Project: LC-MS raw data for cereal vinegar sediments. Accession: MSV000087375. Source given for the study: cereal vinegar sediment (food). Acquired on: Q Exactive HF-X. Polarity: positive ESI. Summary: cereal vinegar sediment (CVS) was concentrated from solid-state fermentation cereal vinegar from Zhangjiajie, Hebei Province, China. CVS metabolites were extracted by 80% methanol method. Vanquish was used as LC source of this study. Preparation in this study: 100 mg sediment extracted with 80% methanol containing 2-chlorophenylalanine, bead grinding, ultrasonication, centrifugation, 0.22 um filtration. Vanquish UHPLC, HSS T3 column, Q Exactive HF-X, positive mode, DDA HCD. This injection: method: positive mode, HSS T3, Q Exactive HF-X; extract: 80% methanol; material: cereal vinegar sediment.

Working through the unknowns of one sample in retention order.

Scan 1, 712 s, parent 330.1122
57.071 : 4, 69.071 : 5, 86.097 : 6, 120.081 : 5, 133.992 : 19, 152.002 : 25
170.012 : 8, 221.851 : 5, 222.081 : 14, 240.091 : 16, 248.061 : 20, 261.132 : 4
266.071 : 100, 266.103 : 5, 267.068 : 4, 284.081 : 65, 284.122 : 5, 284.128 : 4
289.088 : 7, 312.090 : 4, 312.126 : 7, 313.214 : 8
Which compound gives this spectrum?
Small ions: 86.097 C5H12N+, 69.071 C5H9+.

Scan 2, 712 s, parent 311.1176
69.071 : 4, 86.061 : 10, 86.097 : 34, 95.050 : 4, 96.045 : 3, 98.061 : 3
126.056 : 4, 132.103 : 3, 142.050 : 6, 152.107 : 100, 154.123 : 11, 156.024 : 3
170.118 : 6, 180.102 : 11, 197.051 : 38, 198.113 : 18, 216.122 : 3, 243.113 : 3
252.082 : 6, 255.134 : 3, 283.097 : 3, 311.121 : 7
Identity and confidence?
Small ions: 154.123 C9H16NO+, 152.107 C9H14NO+, 86.097 C5H12N+.

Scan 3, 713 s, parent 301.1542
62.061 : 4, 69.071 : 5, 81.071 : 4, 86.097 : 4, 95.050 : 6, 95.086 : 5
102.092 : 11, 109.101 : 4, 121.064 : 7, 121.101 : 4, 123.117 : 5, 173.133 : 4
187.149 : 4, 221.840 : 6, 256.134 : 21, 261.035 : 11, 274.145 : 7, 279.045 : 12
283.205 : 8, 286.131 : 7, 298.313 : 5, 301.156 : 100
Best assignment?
Fragment formulas: 274.145 C16H20NO3+, 256.134 C16H18NO2+, 121.064 C8H9O+, 102.092 C5H12NO+. Tentative composition C17H21N2O3+. Estimated probability 0.59.

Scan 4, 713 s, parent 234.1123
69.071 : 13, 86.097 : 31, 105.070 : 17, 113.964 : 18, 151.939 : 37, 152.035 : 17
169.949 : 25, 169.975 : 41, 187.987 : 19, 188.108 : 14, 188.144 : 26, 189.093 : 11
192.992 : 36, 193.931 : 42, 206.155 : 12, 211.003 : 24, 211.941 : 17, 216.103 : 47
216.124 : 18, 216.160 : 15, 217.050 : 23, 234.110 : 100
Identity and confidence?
Precursor loses H2O to 216.103, CH3NO to 189.093, CH2O2 to 188.108, C5H7NO3 to 105.070. Small ions: 105.070 C8H9+, 86.097 C5H12N+, 69.071 C5H9+.

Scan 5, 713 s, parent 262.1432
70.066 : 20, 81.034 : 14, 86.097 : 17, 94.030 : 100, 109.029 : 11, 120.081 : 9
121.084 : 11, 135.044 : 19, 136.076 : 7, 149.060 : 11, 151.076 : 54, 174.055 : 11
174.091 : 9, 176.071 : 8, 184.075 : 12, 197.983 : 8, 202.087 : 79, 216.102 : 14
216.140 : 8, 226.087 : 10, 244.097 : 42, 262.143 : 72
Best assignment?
Formula candidates: C15H20NO3+ 0.88. If right, neutral C15H19NO3, [M+H]+. If C15H20NO3+: fragment formulas: 202.087 C12H12NO2+, 94.030 C5H4NO+. Precursor loses C2H6O to 216.102.

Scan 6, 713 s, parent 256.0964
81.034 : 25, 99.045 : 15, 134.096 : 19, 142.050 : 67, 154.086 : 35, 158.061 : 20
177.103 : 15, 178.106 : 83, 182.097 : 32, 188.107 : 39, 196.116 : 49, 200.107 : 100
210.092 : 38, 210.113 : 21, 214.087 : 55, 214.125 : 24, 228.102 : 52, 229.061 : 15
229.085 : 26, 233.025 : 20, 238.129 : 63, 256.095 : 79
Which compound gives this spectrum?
Fragment formulas: 214.087 C13H12NO2+, 142.050 C6H8NO3+. Composition C15H14NO3+; not identified further.

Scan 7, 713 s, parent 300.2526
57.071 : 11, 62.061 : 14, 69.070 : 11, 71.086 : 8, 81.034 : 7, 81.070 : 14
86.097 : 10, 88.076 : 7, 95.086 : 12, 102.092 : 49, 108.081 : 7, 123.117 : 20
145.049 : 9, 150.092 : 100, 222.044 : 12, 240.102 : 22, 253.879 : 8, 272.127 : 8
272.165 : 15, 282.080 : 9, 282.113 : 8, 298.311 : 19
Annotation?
Main product ions: 150.092 C9H12NO+, 123.117 C9H15+, 102.092 C5H12NO+, 62.061 C2H8NO+. Tentative composition C17H34NO3+. Estimated probability 0.88.

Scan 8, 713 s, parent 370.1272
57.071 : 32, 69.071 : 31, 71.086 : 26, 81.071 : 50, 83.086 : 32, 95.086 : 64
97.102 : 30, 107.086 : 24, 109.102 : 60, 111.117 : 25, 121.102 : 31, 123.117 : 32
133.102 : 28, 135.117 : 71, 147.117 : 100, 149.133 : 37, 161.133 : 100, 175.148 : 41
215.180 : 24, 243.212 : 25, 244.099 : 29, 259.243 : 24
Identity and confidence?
Formula candidates: C20H20NO6+ 0.62. If right, neutral C20H19NO6, [M+H]+. If C20H20NO6+: fragments: 147.117 C11H15+, 135.117 C10H15+, 109.102 C8H13+, 95.086 C7H11+, 83.086 C6H11+, 81.071 C6H9+.

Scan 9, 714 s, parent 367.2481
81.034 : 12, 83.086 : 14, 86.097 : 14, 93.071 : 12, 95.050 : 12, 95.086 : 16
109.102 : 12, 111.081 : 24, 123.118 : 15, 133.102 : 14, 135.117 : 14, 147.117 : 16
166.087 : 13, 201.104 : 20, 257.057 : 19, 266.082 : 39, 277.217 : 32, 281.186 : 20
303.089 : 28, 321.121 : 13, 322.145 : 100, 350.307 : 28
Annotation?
Small ions: 147.117 C11H15+, 111.081 C7H11O+, 95.086 C7H11+.

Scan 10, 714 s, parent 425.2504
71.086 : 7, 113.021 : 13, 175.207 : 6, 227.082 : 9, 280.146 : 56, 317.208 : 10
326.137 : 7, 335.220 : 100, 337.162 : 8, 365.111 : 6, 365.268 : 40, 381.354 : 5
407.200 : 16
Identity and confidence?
Small ions: 71.086 C5H11+.

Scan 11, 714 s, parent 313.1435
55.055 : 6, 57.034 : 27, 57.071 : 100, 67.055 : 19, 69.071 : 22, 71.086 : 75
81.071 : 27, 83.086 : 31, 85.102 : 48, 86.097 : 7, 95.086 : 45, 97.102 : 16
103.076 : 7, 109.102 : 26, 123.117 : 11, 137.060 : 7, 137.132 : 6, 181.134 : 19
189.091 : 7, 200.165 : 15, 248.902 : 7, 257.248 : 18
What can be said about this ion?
Main product ions: 85.102 C6H13+, 71.086 C5H11+, 57.071 C4H9+. C19H21O4+; most likely C19H20O4 as [M+H]+. No structure assigned. Estimated probability 0.71.

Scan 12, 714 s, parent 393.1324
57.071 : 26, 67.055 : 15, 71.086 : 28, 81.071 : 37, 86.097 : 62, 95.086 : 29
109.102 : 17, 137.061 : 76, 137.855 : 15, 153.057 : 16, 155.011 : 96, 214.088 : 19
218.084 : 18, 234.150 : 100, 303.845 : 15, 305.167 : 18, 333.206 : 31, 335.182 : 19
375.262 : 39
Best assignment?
Formula candidates: C18H22ClN4O4+ 0.10. Small ions: 137.061 C8H9O2+, 86.097 C5H12N+, 81.071 C6H9+.

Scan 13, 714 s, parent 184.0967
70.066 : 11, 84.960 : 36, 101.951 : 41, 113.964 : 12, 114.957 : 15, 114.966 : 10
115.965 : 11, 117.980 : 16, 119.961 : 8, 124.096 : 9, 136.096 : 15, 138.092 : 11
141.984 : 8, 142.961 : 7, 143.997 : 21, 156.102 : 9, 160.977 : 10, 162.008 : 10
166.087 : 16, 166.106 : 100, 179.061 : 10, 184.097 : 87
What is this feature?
Assigned ions: 166.087 C9H12NO2+, 156.102 C8H14NO2+, 138.092 C8H12NO+, 70.066 C4H8N+. Tentative composition C9H14NO3+.

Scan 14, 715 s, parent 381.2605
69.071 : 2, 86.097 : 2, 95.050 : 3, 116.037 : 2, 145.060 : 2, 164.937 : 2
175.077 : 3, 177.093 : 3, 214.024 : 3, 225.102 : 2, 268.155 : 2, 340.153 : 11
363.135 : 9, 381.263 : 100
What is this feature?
Small ions: 95.050 C6H7O+, 69.071 C5H9+.

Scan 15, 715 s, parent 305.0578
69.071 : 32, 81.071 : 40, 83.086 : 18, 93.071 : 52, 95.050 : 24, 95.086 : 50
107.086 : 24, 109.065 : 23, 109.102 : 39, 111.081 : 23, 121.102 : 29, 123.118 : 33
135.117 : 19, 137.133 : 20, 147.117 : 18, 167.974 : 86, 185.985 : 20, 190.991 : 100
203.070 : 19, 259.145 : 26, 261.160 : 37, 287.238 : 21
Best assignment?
Small ions: 95.086 C7H11+, 93.071 C7H9+, 81.071 C6H9+.

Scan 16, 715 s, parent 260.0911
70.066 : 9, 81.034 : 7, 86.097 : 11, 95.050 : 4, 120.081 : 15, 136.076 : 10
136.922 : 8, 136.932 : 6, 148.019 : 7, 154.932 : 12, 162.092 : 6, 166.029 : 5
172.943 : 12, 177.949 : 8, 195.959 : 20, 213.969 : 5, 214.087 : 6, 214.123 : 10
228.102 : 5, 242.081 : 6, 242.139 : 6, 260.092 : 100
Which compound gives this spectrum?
C14H14NO4+; most likely C14H13NO4 as [M+H]+. No structure assigned.

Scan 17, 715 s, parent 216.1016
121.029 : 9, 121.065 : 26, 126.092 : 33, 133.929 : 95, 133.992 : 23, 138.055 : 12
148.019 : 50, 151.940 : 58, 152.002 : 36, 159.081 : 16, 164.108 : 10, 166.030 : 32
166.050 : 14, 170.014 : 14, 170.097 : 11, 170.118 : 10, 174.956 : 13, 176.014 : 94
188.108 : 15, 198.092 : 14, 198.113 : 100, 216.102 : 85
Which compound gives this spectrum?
Tentative composition C13H14NO2+. May be an in-source fragment.

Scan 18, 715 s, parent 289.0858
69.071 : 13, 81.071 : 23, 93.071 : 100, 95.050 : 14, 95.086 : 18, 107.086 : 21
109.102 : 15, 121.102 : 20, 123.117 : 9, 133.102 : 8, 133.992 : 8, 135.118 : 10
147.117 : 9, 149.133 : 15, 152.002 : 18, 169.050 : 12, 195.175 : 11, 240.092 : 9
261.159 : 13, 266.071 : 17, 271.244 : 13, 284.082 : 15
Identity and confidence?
Small ions: 107.086 C8H11+, 93.071 C7H9+, 81.071 C6H9+.

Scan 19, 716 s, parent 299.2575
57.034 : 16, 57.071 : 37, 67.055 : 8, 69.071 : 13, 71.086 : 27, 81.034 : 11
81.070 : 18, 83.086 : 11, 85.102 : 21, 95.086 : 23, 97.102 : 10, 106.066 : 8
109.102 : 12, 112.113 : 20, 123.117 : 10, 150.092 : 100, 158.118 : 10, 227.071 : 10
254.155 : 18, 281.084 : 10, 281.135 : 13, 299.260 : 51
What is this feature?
Fragments: 95.086 C7H11+, 85.102 C6H13+, 71.086 C5H11+, 57.071 C4H9+. Composition C18H35O3+; not identified further. Estimated probability 0.95.

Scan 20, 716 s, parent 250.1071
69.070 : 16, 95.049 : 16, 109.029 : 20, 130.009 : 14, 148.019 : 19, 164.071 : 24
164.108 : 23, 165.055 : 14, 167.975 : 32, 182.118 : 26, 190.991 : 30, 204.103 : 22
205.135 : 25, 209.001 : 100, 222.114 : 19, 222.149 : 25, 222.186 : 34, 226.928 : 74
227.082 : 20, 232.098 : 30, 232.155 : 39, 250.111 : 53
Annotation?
Precursor loses H2O to 232.098, CO to 222.114, CH2O2 to 204.103, C3H2O3 to 164.108. Small ions: 164.108 C10H14NO+, 109.029 C6H5O2+, 69.070 C5H9+.

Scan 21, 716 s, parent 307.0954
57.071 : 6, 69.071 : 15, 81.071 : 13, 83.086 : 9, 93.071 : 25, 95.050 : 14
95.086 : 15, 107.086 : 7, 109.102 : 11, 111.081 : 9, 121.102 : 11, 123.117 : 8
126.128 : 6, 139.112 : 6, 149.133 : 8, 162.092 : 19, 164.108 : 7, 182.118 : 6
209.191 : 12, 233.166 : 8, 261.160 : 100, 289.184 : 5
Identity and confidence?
Small ions: 95.086 C7H11+, 93.071 C7H9+, 69.071 C5H9+.

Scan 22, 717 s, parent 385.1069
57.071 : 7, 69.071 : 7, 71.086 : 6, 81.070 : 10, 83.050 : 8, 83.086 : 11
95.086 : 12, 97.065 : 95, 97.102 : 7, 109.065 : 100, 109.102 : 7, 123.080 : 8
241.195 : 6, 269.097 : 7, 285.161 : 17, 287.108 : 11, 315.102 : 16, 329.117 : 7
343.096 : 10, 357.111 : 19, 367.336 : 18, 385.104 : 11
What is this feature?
Formula candidates: C24H17O5+ 0.70. If C24H17O5+: fragment formulas: 315.102 C21H15O3+, 287.108 C20H15O2+, 269.097 C20H13O+, 83.050 C5H7O+.
